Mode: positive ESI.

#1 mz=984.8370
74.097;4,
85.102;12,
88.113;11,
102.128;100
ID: Tentative composition C60H115KNO6+. This ion alone may not settle the call. The spectrum may be mixed. Retention 648 s. Collision energy 40.

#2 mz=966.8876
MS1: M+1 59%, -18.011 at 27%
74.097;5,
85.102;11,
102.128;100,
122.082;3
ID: By mass alone: 102.128 C6H16N+, 85.102 C6H13+, 74.097 C4H12N+. Retention 650 s. Collision energy 40.

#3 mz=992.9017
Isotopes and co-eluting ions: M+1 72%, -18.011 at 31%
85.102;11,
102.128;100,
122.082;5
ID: By mass alone: 102.128 C6H16N+, 85.102 C6H13+. Retention 650 s. Collision energy 40.

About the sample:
Species: Homo sapiens; Rickettsia parkeri
Instrument: Thermo Q Exactive HF hybrid Orbitrap
Study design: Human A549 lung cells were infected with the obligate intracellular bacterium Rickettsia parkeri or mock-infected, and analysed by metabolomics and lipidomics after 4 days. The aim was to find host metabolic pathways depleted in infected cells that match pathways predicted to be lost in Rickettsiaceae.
Time: 4 days
Material: A549 cells
Strain: A549
Treatment: Rickettsia parkeri infection
Data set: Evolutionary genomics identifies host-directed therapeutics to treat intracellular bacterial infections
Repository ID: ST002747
